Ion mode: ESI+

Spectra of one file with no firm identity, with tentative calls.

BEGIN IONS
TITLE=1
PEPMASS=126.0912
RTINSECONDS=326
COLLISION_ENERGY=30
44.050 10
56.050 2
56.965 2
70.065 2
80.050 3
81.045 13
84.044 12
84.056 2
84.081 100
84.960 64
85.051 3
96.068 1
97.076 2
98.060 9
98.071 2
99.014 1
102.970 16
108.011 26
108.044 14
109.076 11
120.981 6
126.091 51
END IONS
Composition C7H12NO+; not identified further.

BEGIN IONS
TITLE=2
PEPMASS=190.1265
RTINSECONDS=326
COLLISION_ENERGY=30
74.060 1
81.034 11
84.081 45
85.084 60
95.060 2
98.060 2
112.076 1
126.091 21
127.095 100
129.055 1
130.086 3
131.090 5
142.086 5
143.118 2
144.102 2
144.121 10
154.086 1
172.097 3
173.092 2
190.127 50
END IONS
Neutral losses: CH2O2 to 144.121. By mass alone: 84.081 C5H10N+. Commonly read as 84.081 (lysine or pipecolate immonium), though other structures fit.

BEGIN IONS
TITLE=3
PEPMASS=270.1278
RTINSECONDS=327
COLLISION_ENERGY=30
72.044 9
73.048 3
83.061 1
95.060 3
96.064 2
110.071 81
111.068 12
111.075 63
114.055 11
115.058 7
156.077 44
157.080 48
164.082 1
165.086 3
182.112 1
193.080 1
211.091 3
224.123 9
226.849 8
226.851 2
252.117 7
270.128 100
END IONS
[M+H]+ of C11H16N4O4, probably N-Acetyl-L-carnosine, CC(=O)NCCC(=O)NC(Cc1cnc[nH]1)C(=O)O. The selected precursor is its M+1 isotope peak.

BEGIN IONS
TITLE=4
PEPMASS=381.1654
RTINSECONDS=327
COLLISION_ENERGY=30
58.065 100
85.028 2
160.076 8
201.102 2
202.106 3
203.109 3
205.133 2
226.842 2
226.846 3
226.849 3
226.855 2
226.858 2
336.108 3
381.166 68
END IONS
Tentative formulas, best first: C18H25N2O7+ 0.66. The first would be C18H24N2O7 as [M+H]+. Assuming C18H25N2O7+: peaks explained: 160.076 C10H10NO+, 58.065 C3H8N+.

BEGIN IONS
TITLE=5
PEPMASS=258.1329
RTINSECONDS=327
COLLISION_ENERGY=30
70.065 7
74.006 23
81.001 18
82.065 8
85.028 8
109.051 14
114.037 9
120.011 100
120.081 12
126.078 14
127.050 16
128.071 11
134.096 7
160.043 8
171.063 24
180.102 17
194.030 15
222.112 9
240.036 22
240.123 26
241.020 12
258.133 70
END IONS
Neutral losses: H2O to 240.123. By mass alone: 134.096 C9H12N+, 128.071 C6H10NO2+, 120.081 C8H10N+, 109.051 C4H5N4+, 85.028 C4H5O2+, 82.065 C5H8N+, 70.065 C4H8N+.

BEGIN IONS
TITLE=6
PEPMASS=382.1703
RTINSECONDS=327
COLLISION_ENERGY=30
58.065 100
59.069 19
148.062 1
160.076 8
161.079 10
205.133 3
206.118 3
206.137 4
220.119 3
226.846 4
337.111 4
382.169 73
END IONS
Neutral losses: C12H20O10 to 58.065. By mass alone: 58.065 C3H8N+.

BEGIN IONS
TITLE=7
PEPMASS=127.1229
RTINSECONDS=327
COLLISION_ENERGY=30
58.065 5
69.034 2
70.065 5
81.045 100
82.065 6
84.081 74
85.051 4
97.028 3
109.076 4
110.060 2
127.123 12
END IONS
Composition C7H15N2+; not identified further.

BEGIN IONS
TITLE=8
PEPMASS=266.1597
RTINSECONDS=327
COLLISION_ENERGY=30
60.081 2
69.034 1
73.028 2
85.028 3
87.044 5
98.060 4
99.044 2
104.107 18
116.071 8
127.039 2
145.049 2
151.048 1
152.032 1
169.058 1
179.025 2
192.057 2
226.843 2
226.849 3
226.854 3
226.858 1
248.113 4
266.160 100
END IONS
Tentatively C[N+](C)(C)CCOC1OC(CO)C(O)C(O)C1O or a related isomer (C11H24NO6, [M]+). Likely class: Organooxygen compounds.
Assigned peaks: 266.160 = C11H24NO6+ precursor; 145.049 = C6H9O4+ loss of C5H15NO2; 127.039 = C6H7O3+ loss of C5H17NO3; 116.071 = C5H10NO2+ loss of C6H14O4; 104.107 = C5H14NO+ loss of C6H10O5; 99.044 = C5H7O2+ loss of C6H17NO4; 98.060 = C5H8NO+ loss of C6H16O5; 87.044 = C4H7O2+ loss of C7H17NO4; 85.028 = C4H5O2+ loss of C7H19NO4; 73.028 = C3H5O2+ loss of C8H19NO4; 69.034 = C4H5O+ loss of C7H19NO5; 60.081 = C3H10N+
Structure candidates for C11H24NO6 [M]+, most likely first: 0.58 C[N+](C)(C)CCOC1OC(CO)C(O)C(O)C1O; 0.04 C[N+](C)(C)CCOCC1OC(O)C(O)C(O)C1O; 0.38 other

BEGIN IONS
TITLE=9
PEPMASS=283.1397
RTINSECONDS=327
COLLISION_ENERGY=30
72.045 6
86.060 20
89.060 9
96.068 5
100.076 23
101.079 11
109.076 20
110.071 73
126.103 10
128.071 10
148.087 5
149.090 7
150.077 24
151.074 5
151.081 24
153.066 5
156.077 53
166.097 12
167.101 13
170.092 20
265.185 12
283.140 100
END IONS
Tentatively CC(=O)NCCCC(=O)NC(Cc1cnc[nH]1)C(=O)O or a related isomer (C12H18N4O4, [M+H]+). Likely class: Carboxylic acids and derivatives.
Assigned peaks: 283.140 = C12H19N4O4+ precursor; 170.092 = C7H12N3O2+ loss of C5H7NO2; 166.097 = C8H12N3O+ loss of C4H7NO3; 156.077 = C6H10N3O2+ loss of C6H9NO2; 153.066 = C7H9N2O2+ loss of C5H10N2O2; 148.087 = C8H10N3+ loss of C4H9NO4; 128.071 = C6H10NO2+ loss of C6H9N3O2; 126.103 = C6H12N3+ loss of C6H7NO4; 110.071 = C5H8N3+ loss of C7H11NO4; 109.076 = C6H9N2+ loss of C6H10N2O4; 100.076 = C5H10NO+ loss of C7H9N3O3; 89.060 = C4H9O2+ loss of C8H10N4O2; 86.060 = C4H8NO+ loss of C8H11N3O3; 72.045 = C3H6NO+
Structure candidates for C12H18N4O4 [M+H]+, most likely first: 0.41 CC(=O)NCCCC(=O)NC(Cc1cnc[nH]1)C(=O)O; 0.59 other

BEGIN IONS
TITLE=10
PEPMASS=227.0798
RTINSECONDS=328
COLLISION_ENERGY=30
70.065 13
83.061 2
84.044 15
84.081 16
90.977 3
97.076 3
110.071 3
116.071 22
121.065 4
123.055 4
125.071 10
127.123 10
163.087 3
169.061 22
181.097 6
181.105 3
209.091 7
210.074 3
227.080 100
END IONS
By mass alone: 125.071 C6H9N2O+, 123.055 C6H7N2O+, 121.065 C8H9O+, 116.071 C5H10NO2+, 110.071 C5H8N3+, 97.076 C5H9N2+, 84.081 C5H10N+, 84.044 C4H6NO+, 83.061 C4H7N2+, 70.065 C4H8N+. Commonly read as 84.081 (lysine or pipecolate immonium), 84.044 (glutamate or glutamine fragment), 70.065 (proline immonium), though other structures fit.

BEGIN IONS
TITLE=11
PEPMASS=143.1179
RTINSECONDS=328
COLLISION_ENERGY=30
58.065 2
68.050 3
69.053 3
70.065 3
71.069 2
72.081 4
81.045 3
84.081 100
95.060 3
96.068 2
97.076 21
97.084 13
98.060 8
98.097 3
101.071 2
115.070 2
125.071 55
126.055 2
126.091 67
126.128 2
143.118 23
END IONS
Likely formula C7H14N2O ([M+H]+, ion C7H15N2O+).
Assigned peaks: 143.118 = C7H15N2O+ precursor; 126.091 = C7H12NO+ loss of NH3; 98.060 = C5H8NO+ loss of C2H7N; 97.076 = C5H9N2+ loss of C2H6O; 84.081 = C5H10N+ loss of C2H5NO

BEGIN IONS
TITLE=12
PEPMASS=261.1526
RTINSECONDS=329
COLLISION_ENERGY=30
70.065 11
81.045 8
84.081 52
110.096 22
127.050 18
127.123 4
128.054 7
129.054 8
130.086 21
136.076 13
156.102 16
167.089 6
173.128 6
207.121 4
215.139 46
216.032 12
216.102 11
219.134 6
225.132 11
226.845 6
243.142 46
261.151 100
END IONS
Neutral losses: H2O to 243.142, 2 H2O to 225.132. By mass alone: 129.054 C6H9O3+.

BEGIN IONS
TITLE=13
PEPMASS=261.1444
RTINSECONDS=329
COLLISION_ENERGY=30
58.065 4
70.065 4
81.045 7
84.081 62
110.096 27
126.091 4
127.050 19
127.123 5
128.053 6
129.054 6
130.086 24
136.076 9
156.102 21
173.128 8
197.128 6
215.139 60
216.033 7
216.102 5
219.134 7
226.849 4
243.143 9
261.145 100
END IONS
Tentatively CC(=O)NC(CCCCNC(C)C(=O)O)C(=O)O or a related isomer (C11H20N2O5, [M+H]+). Likely class: Carboxylic acids and derivatives.
Assigned peaks: 261.145 = C11H21N2O5+ precursor; 219.134 = C9H19N2O4+ loss of C2H2O; 215.139 = C10H19N2O3+ loss of CH2O2; 197.128 = C10H17N2O2+ loss of CH2O2 + H2O; 173.128 = C8H17N2O2+ loss of C3H4O3; 156.102 = C8H14NO2+ loss of C3H7NO3; 136.076 = C8H10NO+ loss of C3H11NO4; 130.086 = C6H12NO2+ loss of C5H9NO3; 129.054 = C6H9O3+ loss of C5H12N2O2; 127.123 = C7H15N2+ loss of C4H6O5; 127.050 = C5H7N2O2+ loss of C6H14O3; 126.091 = C7H12NO+ loss of C4H9NO4; 110.096 = C7H12N+ loss of C4H9NO5; 84.081 = C5H10N+ loss of C6H11NO5; 81.045 = C4H5N2+ loss of C7H16O5; 70.065 = C4H8N+ loss of C7H13NO5; 58.065 = C3H8N+
Structure candidates for C11H20N2O5 [M+H]+, most likely first: 0.36 CC(=O)NC(CCCCNC(C)C(=O)O)C(=O)O; 0.64 other

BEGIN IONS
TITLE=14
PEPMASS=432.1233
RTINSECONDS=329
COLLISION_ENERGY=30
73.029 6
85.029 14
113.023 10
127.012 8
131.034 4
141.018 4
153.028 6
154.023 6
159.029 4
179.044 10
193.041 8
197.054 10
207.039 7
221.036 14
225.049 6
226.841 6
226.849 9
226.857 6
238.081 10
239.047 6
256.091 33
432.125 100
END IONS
Best ion formula, uncertain: C19H25ClNO8+. The selected precursor is its M+2 isotope peak.

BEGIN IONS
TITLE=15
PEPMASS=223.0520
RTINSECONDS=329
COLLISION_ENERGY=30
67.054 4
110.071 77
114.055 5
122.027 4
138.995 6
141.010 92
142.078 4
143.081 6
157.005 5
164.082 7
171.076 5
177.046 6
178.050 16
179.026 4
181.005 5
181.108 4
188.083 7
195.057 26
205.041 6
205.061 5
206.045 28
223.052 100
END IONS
Best ion formula, uncertain: C12H12ClO2+. This spectrum alone may not be enough to confirm it.
